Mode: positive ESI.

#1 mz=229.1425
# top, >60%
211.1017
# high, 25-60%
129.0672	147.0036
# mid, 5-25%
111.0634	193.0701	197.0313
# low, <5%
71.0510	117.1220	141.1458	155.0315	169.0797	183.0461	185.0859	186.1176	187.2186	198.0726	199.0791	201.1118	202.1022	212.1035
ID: Ion formula probably C12H21O4+. A better scan would help confirm this. Much of the strong signal is not assigned to this ion. RT 610 s.

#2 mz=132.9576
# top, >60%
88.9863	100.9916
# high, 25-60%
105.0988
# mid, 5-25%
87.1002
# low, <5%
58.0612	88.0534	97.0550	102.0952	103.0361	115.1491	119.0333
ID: Likely inorganic or metal-containing ion. A better scan would help confirm this. Estimated probability 0.78. RT 610 s.

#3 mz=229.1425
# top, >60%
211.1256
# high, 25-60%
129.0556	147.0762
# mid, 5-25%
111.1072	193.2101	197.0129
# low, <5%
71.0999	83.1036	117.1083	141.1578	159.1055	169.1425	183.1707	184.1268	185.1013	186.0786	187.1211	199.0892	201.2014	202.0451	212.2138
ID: Ion formula probably C12H21O4+. A better scan would help confirm this. Much of the strong signal is not assigned to this ion. RT 611 s.

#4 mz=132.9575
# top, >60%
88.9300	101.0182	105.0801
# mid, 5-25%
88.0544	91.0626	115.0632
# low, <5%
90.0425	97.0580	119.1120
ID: Likely inorganic or metal-containing ion. A better scan would help confirm this. Estimated probability 0.62. RT 611 s.

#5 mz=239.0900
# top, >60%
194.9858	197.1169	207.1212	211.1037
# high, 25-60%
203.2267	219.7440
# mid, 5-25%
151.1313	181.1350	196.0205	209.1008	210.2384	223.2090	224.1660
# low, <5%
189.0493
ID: Ion formula probably C12H15O5+. A better scan would help confirm this. Much of the strong signal is not assigned to this ion. RT 611 s.

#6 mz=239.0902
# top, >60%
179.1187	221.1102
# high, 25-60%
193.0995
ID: Ion formula probably C12H15O5+. A better scan would help confirm this. Much of the strong signal is not assigned to this ion. RT 612 s.

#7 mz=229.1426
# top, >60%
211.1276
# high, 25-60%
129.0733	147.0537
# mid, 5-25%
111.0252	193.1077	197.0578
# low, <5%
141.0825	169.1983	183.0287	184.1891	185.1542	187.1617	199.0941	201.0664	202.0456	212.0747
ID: Ion formula probably C12H21O4+. A better scan would help confirm this. Much of the strong signal is not assigned to this ion. RT 612 s.

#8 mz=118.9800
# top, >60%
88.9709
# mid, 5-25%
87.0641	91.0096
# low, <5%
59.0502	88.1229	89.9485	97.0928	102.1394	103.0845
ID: Likely inorganic or metal-containing ion. A better scan would help confirm this. Estimated probability 0.78. RT 612 s.

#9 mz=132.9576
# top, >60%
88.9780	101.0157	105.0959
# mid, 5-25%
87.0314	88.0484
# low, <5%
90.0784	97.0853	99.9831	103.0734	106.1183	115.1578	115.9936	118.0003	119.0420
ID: Likely inorganic or metal-containing ion. A better scan would help confirm this. Estimated probability 0.75. RT 612 s.

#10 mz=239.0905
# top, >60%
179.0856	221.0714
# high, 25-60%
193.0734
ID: Ion formula probably C12H15O5+. A better scan would help confirm this. Much of the strong signal is not assigned to this ion. RT 613 s.

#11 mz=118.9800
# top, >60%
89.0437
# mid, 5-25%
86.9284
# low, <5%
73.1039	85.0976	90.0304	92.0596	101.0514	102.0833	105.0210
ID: Likely inorganic or metal-containing ion. A better scan would help confirm this. Estimated probability 0.78. RT 613 s.

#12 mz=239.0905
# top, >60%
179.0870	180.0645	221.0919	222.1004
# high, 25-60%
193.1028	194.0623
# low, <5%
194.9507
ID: Ion formula probably C12H15O5+. A better scan would help confirm this. Much of the strong signal is not assigned to this ion. RT 613 s.

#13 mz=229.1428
# top, >60%
211.1309 [C12H19O3+]
# high, 25-60%
129.0740	147.0581
# mid, 5-25%
111.1430	193.1230 [C12H17O2+]	197.1283
# low, <5%
83.1148	101.1382	155.2039	159.1315	183.1442	185.2295	187.1107	199.0901	201.0735	202.1068	212.0508
ID: Ion formula probably C12H21O4+. A better scan would help confirm this. Estimated probability 0.88. RT 613 s.

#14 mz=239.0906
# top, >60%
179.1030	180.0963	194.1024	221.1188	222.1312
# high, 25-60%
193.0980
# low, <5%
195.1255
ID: Ion formula probably C12H15O5+. A better scan would help confirm this. Much of the strong signal is not assigned to this ion. RT 614 s.

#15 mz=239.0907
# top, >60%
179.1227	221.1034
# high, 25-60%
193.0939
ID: Ion formula probably C12H15O5+. A better scan would help confirm this. Much of the strong signal is not assigned to this ion. RT 615 s.

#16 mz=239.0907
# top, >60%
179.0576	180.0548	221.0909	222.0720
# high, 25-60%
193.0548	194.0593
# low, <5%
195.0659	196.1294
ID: Ion formula probably C12H15O5+. A better scan would help confirm this. Much of the strong signal is not assigned to this ion. RT 615 s.

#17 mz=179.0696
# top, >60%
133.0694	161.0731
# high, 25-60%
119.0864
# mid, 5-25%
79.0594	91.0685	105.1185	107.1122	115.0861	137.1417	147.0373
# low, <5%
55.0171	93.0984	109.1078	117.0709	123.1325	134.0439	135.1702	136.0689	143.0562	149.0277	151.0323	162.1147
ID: Ion formula probably C10H11O3+. A better scan would help confirm this. Much of the strong signal is not assigned to this ion. RT 615 s.

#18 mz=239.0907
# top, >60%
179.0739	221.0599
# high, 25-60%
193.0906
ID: Ion formula probably C12H15O5+. A better scan would help confirm this. Much of the strong signal is not assigned to this ion. RT 616 s.

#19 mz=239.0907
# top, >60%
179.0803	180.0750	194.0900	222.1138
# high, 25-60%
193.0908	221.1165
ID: Ion formula probably C12H15O5+. A better scan would help confirm this. Much of the strong signal is not assigned to this ion. RT 616 s.

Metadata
Organism or sample type: Homo sapiens
MS platform: LTQ Orbitrap Velos (Thermo Scientific)
Study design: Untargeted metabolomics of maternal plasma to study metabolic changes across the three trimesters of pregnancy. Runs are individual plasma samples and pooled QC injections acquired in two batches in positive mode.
Sample metadata: material: maternal plasma
Title: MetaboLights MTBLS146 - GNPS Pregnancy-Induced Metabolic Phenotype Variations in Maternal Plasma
Keywords: Homo sapiens
Accession: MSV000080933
